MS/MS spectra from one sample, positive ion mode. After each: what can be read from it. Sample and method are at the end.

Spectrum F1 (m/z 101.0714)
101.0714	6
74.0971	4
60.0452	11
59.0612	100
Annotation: C4H9N2O+; most likely C4H8N2O as [M+H]+. No structure assigned. Class: Carboxylic acids and derivatives. Confidence 0.82. Elutes at 7.2 min.
Peak assignments: m/z 59.0612 C2H7N2+ (loss of C2H2O); m/z 60.0452 C2H6NO+ (loss of C2H3N); m/z 101.0714 precursor
Possible structures for C4H8N2O [M+H]+ (probability): 0.20 N-(1-aminoethylidene)acetamide, CC(=O)N=C(C)N; 0.05 N-(methyliminomethyl)acetamide, CN=CNC(C)=O; 0.75 something else

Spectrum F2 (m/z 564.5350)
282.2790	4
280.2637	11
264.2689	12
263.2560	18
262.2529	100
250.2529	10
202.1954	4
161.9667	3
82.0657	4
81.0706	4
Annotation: Tentatively the lipid Cer 36:2;O2 (C36H69NO3, [M+H]+). Confidence 0.51. Elutes at 7.1 min.
Peak assignments: m/z 82.0657 C5H8N+; m/z 250.2529 C17H32N+; m/z 262.2529 C18H32N+; m/z 264.2689 C18H34N+; m/z 280.2637 C18H34NO+

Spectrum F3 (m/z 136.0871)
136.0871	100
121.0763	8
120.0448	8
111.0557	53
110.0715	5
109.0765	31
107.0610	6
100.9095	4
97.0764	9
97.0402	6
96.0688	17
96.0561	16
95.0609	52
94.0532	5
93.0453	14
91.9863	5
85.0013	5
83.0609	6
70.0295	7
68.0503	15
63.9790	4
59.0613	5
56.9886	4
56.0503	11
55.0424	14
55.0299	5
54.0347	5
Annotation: Composition C7H10N3+; not identified further. Confidence 0.94. Elutes at 7.2 min.
Peak assignments: m/z 54.0347 C3H4N+ (loss of C4H6N2); m/z 55.0299 C2H3N2+ (loss of C5H7N); m/z 56.0503 C3H6N+ (loss of C4H4N2); m/z 59.0613 C2H7N2+ (loss of C5H3N); m/z 68.0503 C4H6N+ (loss of C3H4N2); m/z 83.0609 C4H7N2+ (loss of C3H3N); m/z 93.0453 C5H5N2+ (loss of C2H5N); m/z 95.0609 C5H7N2+ (loss of C2H3N); m/z 96.0561 C4H6N3+ (loss of C3H4); m/z 97.0764 C5H9N2+ (loss of C2HN); m/z 107.0610 C6H7N2+ (loss of CH3N); m/z 109.0765 C6H9N2+ (loss of HCN); m/z 110.0715 C5H8N3+ (loss of C2H2); m/z 136.0871 precursor

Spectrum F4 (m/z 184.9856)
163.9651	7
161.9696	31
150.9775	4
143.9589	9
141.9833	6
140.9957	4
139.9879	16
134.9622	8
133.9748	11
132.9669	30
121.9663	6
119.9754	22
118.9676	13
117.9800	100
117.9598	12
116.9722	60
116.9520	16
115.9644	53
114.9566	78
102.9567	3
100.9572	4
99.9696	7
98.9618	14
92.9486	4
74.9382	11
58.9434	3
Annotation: Reads as inorganic or metal-containing ion. Confidence 0.80. Elutes at 7.2 min.

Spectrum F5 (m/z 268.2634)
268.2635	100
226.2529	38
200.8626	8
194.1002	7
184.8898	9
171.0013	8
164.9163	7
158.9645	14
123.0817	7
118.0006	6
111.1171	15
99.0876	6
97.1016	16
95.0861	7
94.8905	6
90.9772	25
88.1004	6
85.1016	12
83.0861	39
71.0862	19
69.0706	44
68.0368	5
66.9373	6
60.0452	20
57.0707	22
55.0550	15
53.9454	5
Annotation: Ion formula probably C17H34NO+. Confidence 0.88. Elutes at 7.2 min.
Peak assignments: m/z 55.0550 C4H7+; m/z 57.0707 C4H9+; m/z 60.0452 C2H6NO+; m/z 69.0706 C5H9+; m/z 71.0862 C5H11+; m/z 83.0861 C6H11+; m/z 85.1016 C6H13+; m/z 95.0861 C7H11+; m/z 97.1016 C7H13+; m/z 111.1171 C8H15+; m/z 123.0817 C8H11O+; m/z 226.2529 C15H32N+ (loss of C2H2O); m/z 268.2635 precursor

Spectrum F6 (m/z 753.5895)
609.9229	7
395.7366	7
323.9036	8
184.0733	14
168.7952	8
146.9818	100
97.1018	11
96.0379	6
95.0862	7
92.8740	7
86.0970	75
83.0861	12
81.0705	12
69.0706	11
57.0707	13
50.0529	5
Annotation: Tentatively the lipid SM 36:1;O2 (C41H83N2O6P, [M+Na]+). Confidence 0.67. Elutes at 7.3 min.
Peak assignments: m/z 57.0707 C4H9+; m/z 69.0706 C5H9+; m/z 81.0705 C6H9+; m/z 83.0861 C6H11+; m/z 86.0970 C5H12N+; m/z 95.0862 C7H11+; m/z 97.1018 C7H13+; m/z 146.9818 C2H5NaO4P+

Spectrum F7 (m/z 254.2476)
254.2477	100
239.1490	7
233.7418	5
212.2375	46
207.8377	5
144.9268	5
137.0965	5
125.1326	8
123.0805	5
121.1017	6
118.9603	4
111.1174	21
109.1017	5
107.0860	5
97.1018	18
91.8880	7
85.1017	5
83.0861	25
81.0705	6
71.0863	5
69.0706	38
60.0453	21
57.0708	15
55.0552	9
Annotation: C16H32NO+; most likely C16H31NO as [M+H]+. No structure assigned. Confidence 0.86. Elutes at 7.1 min.
Peak assignments: m/z 55.0552 C4H7+; m/z 57.0708 C4H9+; m/z 60.0453 C2H6NO+; m/z 69.0706 C5H9+; m/z 71.0863 C5H11+; m/z 81.0705 C6H9+; m/z 83.0861 C6H11+; m/z 85.1017 C6H13+; m/z 97.1018 C7H13+; m/z 107.0860 C8H11+; m/z 109.1017 C8H13+; m/z 111.1174 C8H15+; m/z 121.1017 C9H13+; m/z 123.0805 C8H11O+; m/z 125.1326 C9H17+; m/z 137.0965 C9H13O+; m/z 212.2375 C14H30N+ (loss of C2H2O); m/z 254.2477 precursor
Possible structures for C16H31NO [M+H]+ (probability): 0.22 N-[(E)-tetradec-2-enyl]acetamide, CCCCCCCCCCCC=CCNC(C)=O; 0.78 something else

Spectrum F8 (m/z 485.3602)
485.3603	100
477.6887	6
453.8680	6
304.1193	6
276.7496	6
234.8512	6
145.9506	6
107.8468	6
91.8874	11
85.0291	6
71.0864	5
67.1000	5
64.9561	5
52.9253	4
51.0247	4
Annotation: Composition C29H50NaO4+; not identified further. Another ion of the same compound would help confirm this. Elutes at 7.2 min.

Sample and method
Species: Homo sapiens
Instrument: Q Exactive
Study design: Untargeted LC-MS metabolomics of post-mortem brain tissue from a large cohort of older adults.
Material: brain tissue
Title: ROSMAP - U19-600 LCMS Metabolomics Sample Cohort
